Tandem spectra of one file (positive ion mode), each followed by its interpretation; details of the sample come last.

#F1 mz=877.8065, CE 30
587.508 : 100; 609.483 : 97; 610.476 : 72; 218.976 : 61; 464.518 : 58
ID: The ion is C55H106NO6+. The selected precursor is its M+1 isotope peak. Eluted at 20.9 min.

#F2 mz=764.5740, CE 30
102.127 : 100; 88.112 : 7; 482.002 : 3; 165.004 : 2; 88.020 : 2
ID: By mass alone: 102.127 C6H16N+, 88.112 C5H14N+. Eluted at 20.9 min.

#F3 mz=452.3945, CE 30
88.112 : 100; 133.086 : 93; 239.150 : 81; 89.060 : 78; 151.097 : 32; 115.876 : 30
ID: Tentative composition C24H54NO6+. (p = 0.80). Eluted at 20.9 min.

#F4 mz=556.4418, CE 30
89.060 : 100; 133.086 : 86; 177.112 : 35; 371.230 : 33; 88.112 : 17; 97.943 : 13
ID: Likely Octaethylene glycol monododecyl ether, CCCCCCCCCCCCOCCOCCOCCOCCOCCOCCOCCOCCO or a close isomer (C28H58O9, [M+NH4]+). Likely class: Organooxygen compounds. (p = 0.75). Eluted at 20.9 min.
Structure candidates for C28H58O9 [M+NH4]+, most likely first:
Octaethylene glycol monododecyl ether, CCCCCCCCCCCCOCCOCCOCCOCCOCCOCCOCCOCCO 0.75
something else 0.25

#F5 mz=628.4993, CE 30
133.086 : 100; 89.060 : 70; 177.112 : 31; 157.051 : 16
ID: [M+NH4]+ of C32H66O10; a weak lead is CCCCCCCCCCCCCCOCCOCCOCCOCCOCCOCCOCCOCCOCCO or something close to it. Likely class: Organooxygen compounds. (p = 0.65). Eluted at 20.9 min.
Structure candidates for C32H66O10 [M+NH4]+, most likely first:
CCCCCCCCCCCCCCOCCOCCOCCOCCOCCOCCOCCOCCOCCO 0.65
something else 0.35

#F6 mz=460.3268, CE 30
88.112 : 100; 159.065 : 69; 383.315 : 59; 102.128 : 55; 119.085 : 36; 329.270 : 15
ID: By mass alone: 159.065 C7H11O4+, 119.085 C9H11+, 102.128 C6H16N+, 88.112 C5H14N+. Formula candidates: C24H46NO7+ (100% of fragment height). The spectrum may be mixed. Eluted at 20.9 min.

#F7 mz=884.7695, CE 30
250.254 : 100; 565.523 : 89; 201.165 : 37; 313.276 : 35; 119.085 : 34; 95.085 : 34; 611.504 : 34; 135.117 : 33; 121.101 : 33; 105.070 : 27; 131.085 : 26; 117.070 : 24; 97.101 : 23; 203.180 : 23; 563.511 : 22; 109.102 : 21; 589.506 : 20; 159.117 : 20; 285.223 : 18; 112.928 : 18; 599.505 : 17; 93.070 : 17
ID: The ion is C56H102NO6+. (p = 0.99). Eluted at 20.9 min.

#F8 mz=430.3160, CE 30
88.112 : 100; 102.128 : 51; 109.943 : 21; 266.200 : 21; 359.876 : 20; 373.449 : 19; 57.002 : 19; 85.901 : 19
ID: By mass alone: 102.128 C6H16N+, 88.112 C5H14N+. Formula candidates: C23H44NO6+ (39% of fragment height). Eluted at 20.9 min.

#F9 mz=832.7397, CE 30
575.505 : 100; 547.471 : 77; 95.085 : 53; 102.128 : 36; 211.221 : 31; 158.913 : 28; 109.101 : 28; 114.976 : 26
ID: Tentative composition C52H98NO6+. Likely class: Glycerolipids. (p = 0.69). Eluted at 20.9 min.

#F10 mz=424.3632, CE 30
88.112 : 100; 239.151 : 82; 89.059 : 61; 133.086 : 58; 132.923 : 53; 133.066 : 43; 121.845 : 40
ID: The ion is C22H50NO6+. Likely class: Organooxygen compounds. This scan alone may not settle the call. (p = 0.93). Eluted at 20.9 min.

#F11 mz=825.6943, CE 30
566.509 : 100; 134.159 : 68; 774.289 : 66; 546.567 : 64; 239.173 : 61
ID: Tentative composition C51H94NaO6+. This scan alone may not settle the call. Much of the strong signal is not assigned to this ion. The spectrum may be mixed. Eluted at 20.9 min.

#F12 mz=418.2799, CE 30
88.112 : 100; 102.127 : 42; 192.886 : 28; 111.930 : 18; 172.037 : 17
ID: Tentative composition C21H40NO7+. This scan alone may not settle the call. (p = 0.81). Eluted at 20.9 min.

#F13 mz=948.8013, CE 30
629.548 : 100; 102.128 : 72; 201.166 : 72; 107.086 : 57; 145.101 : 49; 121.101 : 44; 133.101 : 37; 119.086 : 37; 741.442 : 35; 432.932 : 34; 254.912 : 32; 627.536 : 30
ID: Tentative composition C61H106NO6+. (p = 0.89). Eluted at 20.8 min.

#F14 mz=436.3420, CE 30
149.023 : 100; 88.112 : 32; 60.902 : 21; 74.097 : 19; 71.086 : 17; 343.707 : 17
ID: Tentative composition C26H46NO4+. (p = 0.78). Eluted at 20.8 min.
Structure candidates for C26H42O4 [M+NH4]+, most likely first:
Dinonyl phthalate, CCCCCCCCCOC(=O)c1ccccc1C(=O)OCCCCCCCCC 0.15
Octyl decyl phthalate, CCCCCCCCCCOC(=O)c1ccccc1C(=O)OCCCCCCCC 0.04
something else 0.81

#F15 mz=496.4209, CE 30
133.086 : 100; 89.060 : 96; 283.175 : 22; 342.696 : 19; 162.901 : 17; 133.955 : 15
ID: Likely formula C26H54O7 ([M+NH4]+, ion C26H58NO7+). (p = 0.88). Eluted at 20.9 min.
Structure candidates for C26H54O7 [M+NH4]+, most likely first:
3,6,9,12,15,18-Hexaoxadotriacontan-1-ol, CCCCCCCCCCCCCCOCCOCCOCCOCCOCCOCCO 0.30
CCCCCCCCCCCCC(C)OCCOCCOCCOCCOCCOCCO (in silico) 0.07
something else 0.63

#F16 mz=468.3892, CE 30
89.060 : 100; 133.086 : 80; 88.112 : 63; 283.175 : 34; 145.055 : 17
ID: Tentative composition C24H54NO7+. (p = 0.71). Eluted at 20.9 min.

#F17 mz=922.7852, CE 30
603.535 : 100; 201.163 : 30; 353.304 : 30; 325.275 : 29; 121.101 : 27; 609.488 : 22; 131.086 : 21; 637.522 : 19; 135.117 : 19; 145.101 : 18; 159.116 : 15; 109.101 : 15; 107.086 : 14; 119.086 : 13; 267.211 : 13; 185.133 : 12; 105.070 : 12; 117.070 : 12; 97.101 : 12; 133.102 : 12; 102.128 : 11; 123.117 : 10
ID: Tentative composition C59H104NO6+. Eluted at 20.9 min.

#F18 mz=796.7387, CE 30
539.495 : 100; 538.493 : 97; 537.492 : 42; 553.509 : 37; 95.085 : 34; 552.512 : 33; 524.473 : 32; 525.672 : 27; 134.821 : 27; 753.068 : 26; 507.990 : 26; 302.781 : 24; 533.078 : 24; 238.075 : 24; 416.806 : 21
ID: Tentative composition C49H98NO6+. Eluted at 20.9 min.

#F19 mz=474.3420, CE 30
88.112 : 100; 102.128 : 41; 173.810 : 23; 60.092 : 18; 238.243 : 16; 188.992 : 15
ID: By mass alone: 102.128 C6H16N+, 88.112 C5H14N+. Formula candidates: C25H48NO7+ (49% of fragment height). Eluted at 20.9 min.

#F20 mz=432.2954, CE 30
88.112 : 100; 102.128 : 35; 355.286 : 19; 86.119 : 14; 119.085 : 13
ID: Tentative composition C22H42NO7+. (p = 0.69) The spectrum may be mixed. Eluted at 20.9 min.
Structure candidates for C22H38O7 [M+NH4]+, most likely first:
Ascorbyl palmitate, CCCCCCCCCCCCCCCC(=O)OCC(O)C1OC(=O)C(O)=C1O 0.30
something else 0.70

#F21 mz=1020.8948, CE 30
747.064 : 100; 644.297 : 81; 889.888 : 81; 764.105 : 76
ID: Tentative composition C66H118NO6+. This scan alone may not settle the call. Much of the strong signal is not assigned to this ion. Eluted at 20.9 min.

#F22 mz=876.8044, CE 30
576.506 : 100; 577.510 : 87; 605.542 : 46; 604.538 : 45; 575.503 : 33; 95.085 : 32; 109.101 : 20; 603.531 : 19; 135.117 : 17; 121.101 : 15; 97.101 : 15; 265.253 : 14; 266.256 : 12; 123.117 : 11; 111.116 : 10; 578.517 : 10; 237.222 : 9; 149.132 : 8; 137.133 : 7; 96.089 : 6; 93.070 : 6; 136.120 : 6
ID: The ion is C55H106NO6+. Eluted at 20.9 min.

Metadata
Organism or sample type: Caenorhabditis elegans
Instrument: Thermo Orbitrap ID-X Tribrid
Sample: genotype: osm-8(dr170) mutant; method: positive mode lipidomics, C18; material: whole worms (day 1 adults); medium: NGM plates with OP50, 51 mM NaCl; time: day 1 adult; sample source: C.Elegans tissue
Data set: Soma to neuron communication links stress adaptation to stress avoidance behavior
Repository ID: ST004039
